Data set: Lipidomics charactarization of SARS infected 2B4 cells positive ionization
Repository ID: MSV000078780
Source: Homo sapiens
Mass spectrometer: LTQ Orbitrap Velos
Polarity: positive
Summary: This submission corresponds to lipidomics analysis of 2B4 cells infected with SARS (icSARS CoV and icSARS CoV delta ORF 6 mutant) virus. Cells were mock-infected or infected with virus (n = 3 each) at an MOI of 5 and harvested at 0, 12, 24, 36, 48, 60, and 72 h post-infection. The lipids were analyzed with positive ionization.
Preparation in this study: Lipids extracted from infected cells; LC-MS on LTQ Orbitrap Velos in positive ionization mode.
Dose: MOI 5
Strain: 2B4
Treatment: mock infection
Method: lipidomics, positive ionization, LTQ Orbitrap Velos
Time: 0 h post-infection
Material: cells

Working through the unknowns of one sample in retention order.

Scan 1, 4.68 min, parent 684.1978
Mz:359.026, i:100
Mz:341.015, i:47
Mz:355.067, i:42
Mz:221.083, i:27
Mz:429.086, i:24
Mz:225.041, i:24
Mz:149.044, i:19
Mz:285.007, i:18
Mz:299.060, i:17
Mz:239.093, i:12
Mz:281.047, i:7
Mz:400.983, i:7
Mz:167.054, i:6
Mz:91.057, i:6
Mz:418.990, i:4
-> Likely siloxane background ion. Estimated probability 0.95.

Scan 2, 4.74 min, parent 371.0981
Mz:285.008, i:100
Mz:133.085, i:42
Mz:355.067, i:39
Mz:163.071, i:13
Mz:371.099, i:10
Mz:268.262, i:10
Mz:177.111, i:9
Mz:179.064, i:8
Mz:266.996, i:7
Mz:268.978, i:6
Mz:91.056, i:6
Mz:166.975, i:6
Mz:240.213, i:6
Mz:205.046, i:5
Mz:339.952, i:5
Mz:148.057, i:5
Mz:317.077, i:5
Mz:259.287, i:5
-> Likely siloxane background ion. Estimated probability 0.95.

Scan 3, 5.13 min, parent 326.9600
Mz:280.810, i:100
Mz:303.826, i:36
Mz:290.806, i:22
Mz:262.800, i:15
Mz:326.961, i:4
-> Likely inorganic or metal-containing ion. Estimated probability 0.65.

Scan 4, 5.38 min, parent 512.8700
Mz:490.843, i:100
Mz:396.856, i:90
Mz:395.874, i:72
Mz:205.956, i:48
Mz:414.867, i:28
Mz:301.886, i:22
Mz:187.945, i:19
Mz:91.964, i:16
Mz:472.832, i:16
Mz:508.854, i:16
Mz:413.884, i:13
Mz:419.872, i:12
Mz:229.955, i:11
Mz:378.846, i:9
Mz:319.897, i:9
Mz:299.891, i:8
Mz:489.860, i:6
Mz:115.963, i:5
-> Likely inorganic or metal-containing ion. Estimated probability 0.80.

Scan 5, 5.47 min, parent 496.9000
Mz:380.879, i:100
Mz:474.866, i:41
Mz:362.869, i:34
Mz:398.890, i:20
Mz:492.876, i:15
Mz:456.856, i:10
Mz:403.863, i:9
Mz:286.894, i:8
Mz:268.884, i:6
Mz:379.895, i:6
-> Likely inorganic or metal-containing ion. Estimated probability 0.80.

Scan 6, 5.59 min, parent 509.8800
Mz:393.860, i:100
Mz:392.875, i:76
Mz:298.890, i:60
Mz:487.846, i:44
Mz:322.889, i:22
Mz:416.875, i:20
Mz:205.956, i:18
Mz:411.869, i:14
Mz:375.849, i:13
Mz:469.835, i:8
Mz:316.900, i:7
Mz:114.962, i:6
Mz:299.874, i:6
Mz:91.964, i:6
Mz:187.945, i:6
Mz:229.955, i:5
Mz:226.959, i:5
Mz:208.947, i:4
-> Likely inorganic or metal-containing ion. Estimated probability 0.80.

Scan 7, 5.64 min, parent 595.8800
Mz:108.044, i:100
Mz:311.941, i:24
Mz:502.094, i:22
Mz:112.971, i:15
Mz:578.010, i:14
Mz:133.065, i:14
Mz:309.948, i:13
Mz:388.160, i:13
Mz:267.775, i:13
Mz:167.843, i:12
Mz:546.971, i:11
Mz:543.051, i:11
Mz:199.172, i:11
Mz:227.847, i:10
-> Likely inorganic or metal-containing ion. This scan alone may not settle the call. Estimated probability 0.78.

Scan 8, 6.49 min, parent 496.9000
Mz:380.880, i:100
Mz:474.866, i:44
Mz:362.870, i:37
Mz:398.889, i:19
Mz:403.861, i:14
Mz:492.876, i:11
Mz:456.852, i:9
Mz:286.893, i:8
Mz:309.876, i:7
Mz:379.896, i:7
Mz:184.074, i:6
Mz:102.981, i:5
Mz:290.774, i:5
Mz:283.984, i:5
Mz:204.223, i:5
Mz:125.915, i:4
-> Likely inorganic or metal-containing ion. Estimated probability 0.80.

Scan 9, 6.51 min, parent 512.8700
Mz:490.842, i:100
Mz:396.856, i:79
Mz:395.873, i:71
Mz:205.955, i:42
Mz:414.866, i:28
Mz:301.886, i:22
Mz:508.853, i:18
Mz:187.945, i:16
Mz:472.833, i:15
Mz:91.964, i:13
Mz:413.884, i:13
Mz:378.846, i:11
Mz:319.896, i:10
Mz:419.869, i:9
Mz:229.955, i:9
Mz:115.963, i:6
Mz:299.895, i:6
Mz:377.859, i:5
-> Likely inorganic or metal-containing ion. Estimated probability 0.80.

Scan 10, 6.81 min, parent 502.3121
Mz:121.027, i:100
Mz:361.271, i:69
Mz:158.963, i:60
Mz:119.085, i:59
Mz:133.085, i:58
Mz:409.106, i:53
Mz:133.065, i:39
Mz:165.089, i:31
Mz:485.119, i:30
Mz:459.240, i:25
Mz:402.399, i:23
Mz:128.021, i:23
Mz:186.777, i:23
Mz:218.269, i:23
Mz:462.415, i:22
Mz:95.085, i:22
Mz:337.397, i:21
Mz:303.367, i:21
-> Low-mass fragments fit 119.085 C9H11+, 95.085 C7H11+.

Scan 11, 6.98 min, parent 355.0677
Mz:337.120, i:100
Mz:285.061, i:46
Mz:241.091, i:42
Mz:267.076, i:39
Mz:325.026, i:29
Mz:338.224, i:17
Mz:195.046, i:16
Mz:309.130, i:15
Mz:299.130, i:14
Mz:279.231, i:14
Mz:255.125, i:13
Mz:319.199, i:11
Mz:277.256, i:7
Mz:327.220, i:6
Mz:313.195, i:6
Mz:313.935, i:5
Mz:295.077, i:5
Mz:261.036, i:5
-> Likely siloxane background ion. This scan alone may not settle the call. Estimated probability 0.93.

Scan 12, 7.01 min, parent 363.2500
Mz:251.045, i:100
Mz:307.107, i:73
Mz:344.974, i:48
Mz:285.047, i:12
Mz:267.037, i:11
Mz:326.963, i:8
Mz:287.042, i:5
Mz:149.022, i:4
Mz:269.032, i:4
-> Best ion formula, uncertain: C22H35O4+. Some main peaks are unassigned, so the spectrum may be mixed.

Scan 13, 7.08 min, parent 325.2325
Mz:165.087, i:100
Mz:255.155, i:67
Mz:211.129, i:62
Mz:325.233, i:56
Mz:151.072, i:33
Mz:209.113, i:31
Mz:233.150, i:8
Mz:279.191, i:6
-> Unassigned.

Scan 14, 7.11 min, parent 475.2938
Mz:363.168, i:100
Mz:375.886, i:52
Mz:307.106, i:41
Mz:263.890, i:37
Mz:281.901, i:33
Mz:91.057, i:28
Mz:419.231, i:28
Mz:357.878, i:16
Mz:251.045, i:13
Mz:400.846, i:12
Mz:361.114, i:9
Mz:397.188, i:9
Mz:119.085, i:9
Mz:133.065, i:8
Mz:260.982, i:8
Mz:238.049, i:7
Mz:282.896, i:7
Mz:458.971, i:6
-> Ion C28H44O4P+, likely [M+H]+ of C28H43O4P; structure open. Estimated probability 0.71.
Structure candidates for C28H43O4P [M+H]+, most likely first: bis(2,4-ditert-butylphenyl) hydrogen phosphate, CC(C)(C)c1ccc(OP(=O)(O)Oc2ccc(C(C)(C)C)cc2C(C)(C)C)c(C(C)(C)C)c1: 0.34; bis(3,5-ditert-butyl-4-hydroxyphenyl)phosphinic acid, CC(C)(C)c1cc(P(=O)(O)c2cc(C(C)(C)C)c(O)c(C(C)(C)C)c2)cc(C(C)(C)C)c1O: 0.05; bis(2,6-ditert-butylphenyl) hydrogen phosphate, CC(C)(C)c1cccc(C(C)(C)C)c1OP(=O)(O)Oc1c(C(C)(C)C)cccc1C(C)(C)C: 0.03; CC(C)(C)c1cc(-c2cc(C(C)(C)C)cc(C(C)(C)C)c2OP(O)O)c(O)c(C(C)(C)C)c1: 0.03; not listed: 0.55

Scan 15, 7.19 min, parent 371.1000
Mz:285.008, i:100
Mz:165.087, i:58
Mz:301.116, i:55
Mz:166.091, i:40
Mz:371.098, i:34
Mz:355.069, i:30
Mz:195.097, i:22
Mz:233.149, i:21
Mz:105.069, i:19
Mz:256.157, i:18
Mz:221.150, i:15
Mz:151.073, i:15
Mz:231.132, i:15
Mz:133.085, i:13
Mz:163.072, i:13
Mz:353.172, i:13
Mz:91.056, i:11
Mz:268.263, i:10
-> Low-mass fragments fit 133.085 C6H13O3+, 105.069 C8H9+.

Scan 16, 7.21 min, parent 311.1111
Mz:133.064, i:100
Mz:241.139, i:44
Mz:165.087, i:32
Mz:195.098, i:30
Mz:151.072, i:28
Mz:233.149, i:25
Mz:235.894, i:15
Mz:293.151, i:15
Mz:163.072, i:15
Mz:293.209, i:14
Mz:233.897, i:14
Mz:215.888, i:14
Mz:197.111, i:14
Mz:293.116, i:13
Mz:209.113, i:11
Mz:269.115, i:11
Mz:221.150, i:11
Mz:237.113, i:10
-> Mass differences fit C2H2O3 to 237.113.

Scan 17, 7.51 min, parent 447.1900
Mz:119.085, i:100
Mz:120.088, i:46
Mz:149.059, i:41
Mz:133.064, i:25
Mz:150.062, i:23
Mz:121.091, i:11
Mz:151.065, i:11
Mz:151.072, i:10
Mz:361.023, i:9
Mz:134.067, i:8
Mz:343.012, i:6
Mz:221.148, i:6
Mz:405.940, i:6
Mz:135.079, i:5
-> Low-mass fragments fit 135.079 C9H11O+, 119.085 C9H11+.

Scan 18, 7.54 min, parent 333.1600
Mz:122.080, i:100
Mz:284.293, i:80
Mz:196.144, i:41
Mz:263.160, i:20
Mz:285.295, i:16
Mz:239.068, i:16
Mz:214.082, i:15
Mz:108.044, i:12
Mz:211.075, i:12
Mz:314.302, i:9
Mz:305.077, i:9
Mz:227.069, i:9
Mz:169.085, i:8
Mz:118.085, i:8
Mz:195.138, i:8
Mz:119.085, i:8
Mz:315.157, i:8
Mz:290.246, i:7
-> Low-mass fragments fit 122.080 C4H12NO3+, 119.085 C9H11+, 108.044 C6H6NO+.

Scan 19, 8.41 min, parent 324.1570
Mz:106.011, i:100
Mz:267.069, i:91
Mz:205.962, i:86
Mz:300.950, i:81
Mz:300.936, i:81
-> Best ion formula, uncertain: C20H22NO3+. This scan alone may not settle the call.

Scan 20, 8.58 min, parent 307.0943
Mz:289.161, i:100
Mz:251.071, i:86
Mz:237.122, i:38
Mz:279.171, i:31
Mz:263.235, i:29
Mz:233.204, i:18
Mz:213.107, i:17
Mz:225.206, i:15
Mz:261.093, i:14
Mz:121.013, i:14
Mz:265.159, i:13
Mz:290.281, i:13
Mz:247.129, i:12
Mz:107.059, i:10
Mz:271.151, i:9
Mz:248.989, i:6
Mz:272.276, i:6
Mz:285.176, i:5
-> The ion is C19H15O4+. This scan alone may not settle the call. Some main peaks are unassigned, so the spectrum may be mixed.

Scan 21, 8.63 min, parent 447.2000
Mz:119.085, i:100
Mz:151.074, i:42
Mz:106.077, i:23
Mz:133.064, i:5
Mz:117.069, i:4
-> Fragments: 151.074 C9H11O2+, 133.064 C9H9O+, 119.085 C9H11+, 117.069 C9H9+. Ion C24H31O8+, likely [M+H]+ of C24H30O8; structure open. Estimated probability 0.73.
Structure candidates for C24H30O8 [M+H]+, most likely first: COc1ccc(C2OC3COC(c4ccc(C)c(C)c4)OC3C(C(O)CO)O2)cc1OC: 0.13; COc1ccc(C2OCC3OC(c4ccc(C)c(C)c4)OC(C(O)CO)C3O2)cc1OC: 0.09; not listed: 0.78

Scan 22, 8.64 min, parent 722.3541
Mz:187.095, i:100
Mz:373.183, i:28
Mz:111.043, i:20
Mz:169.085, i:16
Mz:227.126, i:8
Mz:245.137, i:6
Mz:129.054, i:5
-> Main product ions: 373.183 C18H29O8+, 187.095 C9H15O4+. Ion C33H56NO16+, likely [M+NH4]+ of C33H52O16; structure open. Estimated probability 0.83.

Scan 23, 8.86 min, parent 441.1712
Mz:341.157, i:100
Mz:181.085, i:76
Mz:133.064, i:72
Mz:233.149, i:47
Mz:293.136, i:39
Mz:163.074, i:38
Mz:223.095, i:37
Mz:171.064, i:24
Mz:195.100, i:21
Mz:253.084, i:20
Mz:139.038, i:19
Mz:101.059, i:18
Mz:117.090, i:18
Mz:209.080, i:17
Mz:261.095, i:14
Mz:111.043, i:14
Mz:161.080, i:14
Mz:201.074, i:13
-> Best ion formula, uncertain: C21H29O10+. This scan alone may not settle the call. Estimated probability 0.63.
Structure candidates for C21H28O10 [M+H]+, most likely first: Picrodendrin A, COC(CO)=C1CC2(OC1=O)C1OC1C1(O)C3C(=O)OC(C(OC)C21C)C3(O)C(C)C: 0.24; not listed: 0.76

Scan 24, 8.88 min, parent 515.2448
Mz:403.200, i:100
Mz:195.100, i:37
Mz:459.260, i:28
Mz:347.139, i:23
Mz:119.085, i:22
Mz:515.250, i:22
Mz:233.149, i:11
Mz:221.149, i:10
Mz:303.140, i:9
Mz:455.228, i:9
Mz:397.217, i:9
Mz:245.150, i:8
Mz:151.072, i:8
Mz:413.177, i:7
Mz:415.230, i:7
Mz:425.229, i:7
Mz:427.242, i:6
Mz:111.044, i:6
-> Low-mass fragments fit 119.085 C9H11+, 111.044 C6H7O2+.

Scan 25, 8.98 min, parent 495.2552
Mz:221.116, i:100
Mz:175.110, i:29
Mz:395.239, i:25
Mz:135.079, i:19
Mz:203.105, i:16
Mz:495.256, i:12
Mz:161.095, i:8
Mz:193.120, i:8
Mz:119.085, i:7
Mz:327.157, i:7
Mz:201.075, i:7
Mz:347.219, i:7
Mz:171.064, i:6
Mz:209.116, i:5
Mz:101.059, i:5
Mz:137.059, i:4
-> Tentative formulas, best first: C26H39O9+ (score 0.85, explains 96%). Assuming C26H39O9+: main product ions: 221.116 C13H17O3+, 175.110 C12H15O+.
